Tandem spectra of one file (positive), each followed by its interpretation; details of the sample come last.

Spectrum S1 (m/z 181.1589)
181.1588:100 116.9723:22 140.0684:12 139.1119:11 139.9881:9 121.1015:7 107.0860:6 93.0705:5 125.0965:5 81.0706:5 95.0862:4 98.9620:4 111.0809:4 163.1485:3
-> Ion C12H21O+, likely [M+H]+ of C12H20O; structure open. Confidence 0.81. It comes off at 5.8 min.
Peaks: 181.1588: C12H21O+ precursor; 163.1485: C12H19+; 139.1119: C9H15O+; 125.0965: C8H13O+; 121.1015: C9H13+; 111.0809: C7H11O+; 107.0860: C8H11+; 95.0862: C7H11+; 93.0705: C7H9+; 81.0706: C6H9+

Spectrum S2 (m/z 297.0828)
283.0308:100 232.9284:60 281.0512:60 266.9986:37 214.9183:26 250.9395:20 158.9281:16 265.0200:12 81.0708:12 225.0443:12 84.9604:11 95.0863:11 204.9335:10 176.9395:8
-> Fragments with one fitting formula: 95.0863 C7H11+, 81.0708 C6H9+. It comes off at 5.6 min.

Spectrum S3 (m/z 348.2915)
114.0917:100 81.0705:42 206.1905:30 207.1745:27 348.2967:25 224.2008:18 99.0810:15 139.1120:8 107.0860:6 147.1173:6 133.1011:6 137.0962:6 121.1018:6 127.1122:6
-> Candidate ion formulas, none certain: C22H38NO2+ 0.56. If right, neutral C22H37NO2, [M+H]+. Assuming C22H38NO2+: fragment formulas: 224.2008 C14H26NO+, 207.1745 C14H23O+, 206.1905 C14H24N+, 147.1173 C11H15+, 139.1120 C9H15O+, 137.0962 C9H13O+, 133.1011 C10H13+, 127.1122 C8H15O+, 121.1018 C9H13+, 114.0917 C6H12NO+, 107.0860 C8H11+, 99.0810 C6H11O+, 81.0705 C6H9+. It comes off at 6.8 min.

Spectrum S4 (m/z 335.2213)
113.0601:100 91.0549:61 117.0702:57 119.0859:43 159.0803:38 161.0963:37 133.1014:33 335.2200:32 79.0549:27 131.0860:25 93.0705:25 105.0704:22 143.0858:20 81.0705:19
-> Composition C20H31O4+; not identified further. A better scan would help confirm this. Confidence 0.96. It comes off at 5.3 min.
Peaks: 335.2200: C20H31O4+ precursor; 161.0963: C11H13O+; 159.0803: C11H11O+; 143.0858: C11H11+; 133.1014: C10H13+; 131.0860: C10H11+; 119.0859: C9H11+; 117.0702: C9H9+; 113.0601: C6H9O2+; 105.0704: C8H9+; 93.0705: C7H9+; 91.0549: C7H7+; 81.0705: C6H9+; 79.0549: C6H7+

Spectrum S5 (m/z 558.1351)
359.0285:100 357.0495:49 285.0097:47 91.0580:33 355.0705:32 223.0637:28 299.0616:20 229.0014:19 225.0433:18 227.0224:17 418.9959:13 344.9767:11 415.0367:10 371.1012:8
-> Reads as siloxane background ion. Confidence 0.95. It comes off at 6.2 min.

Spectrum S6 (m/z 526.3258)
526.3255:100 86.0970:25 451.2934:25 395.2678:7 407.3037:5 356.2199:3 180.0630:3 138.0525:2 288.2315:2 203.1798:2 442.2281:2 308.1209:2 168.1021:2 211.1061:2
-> Ion C28H45N3NaO5+, likely [M+Na]+ of C28H45N3O5; structure open. This ion alone may not settle the call. Confidence 0.89. It comes off at 6.3 min.
Peaks: 526.3255: C28H45N3NaO5+ precursor; 451.2934: C26H40N2NaO3+; 407.3037: C25H40N2NaO+; 395.2678: C23H36N2NaO2+; 288.2315: C17H31NNaO+; 211.1061: C8H16N2NaO3+; 203.1798: C15H23+; 168.1021: C9H14NO2+; 138.0525: C5H9NNaO2+; 86.0970: C5H12N+

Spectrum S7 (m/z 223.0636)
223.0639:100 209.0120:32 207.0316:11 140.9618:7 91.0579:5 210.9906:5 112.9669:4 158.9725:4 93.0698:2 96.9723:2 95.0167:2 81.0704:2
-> Likely chromium adduct ion: CrC7H18NO2Na+. Confidence 0.59. It comes off at 6.7 min.

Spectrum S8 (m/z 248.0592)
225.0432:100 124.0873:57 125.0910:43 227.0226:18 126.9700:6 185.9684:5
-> Reads as siloxane background ion. Confidence 0.95. It comes off at 6.7 min.

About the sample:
Source: Stachytarpheta cayennensis
Instrument: Q Exactive
Sample: method: C18 reverse phase, positive mode, Q Exactive; extract: methanol-water (4:1); material: plant; latitude and longitude as deposited: 21.64 N, 158.07 W
Study: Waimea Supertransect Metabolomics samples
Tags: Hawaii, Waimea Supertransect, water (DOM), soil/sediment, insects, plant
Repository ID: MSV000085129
